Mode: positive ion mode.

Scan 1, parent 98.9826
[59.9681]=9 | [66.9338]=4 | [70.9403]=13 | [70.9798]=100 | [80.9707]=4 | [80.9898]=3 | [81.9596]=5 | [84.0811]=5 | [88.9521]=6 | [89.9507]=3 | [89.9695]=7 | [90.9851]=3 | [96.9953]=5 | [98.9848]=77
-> Likely inorganic or metal-containing ion. Eluted at 1.0 min.

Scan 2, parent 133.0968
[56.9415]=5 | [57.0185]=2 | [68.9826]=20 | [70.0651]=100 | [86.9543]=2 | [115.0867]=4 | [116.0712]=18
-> [M+H]+ of C5H12N2O2, probably Ornithine, NCCCC(N)C(=O)O. Class: Carboxylic acids and derivatives. Eluted at 1.1 min.
Annotated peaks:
- 70.0651 = C4H8N+
- 115.0867 = C5H11N2O+
- 116.0712 = C5H10NO2+
Structure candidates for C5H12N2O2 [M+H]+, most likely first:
- Ornithine, NCCCC(N)C(=O)O (81%)
- not listed (19%)

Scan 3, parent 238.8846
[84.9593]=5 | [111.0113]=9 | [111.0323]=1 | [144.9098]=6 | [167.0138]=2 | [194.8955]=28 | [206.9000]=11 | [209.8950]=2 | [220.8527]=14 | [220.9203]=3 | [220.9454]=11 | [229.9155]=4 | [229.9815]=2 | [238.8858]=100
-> Likely inorganic or metal-containing ion. Eluted at 1.0 min.

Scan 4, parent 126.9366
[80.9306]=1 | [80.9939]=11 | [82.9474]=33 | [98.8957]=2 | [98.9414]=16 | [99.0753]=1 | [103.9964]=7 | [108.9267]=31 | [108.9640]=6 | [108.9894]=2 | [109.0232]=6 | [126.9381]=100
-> Likely inorganic or metal-containing ion. Eluted at 1.0 min.

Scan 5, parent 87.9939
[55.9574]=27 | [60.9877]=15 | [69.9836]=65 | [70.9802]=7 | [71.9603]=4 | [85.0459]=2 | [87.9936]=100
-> Likely inorganic or metal-containing ion. Eluted at 0.4 min.

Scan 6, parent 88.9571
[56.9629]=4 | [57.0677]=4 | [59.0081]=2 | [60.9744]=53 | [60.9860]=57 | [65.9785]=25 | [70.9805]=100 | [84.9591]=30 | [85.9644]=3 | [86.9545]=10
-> Likely inorganic or metal-containing ion. Eluted at 1.0 min.

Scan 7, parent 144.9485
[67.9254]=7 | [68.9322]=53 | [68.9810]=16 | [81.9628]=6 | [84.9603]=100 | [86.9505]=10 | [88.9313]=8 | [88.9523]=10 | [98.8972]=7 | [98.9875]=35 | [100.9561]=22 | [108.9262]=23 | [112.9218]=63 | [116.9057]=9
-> Likely inorganic or metal-containing ion. Eluted at 1.0 min.

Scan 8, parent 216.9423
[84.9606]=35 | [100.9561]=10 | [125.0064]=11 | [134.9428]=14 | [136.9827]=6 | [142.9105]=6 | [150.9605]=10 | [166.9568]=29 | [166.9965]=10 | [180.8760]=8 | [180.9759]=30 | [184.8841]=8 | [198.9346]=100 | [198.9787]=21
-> Likely inorganic or metal-containing ion. Eluted at 0.5 min.

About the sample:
Sample origin: Mus musculus
MS platform: 6545 Q-TOF LC/MS
This injection: material: bronchoalveolar lavage fluid; treatment: untreated; latitude and longitude as deposited: 40.00 N, 83.02 W; health: healthy; extract: chloroform-methanol-water (1:3:1)
Data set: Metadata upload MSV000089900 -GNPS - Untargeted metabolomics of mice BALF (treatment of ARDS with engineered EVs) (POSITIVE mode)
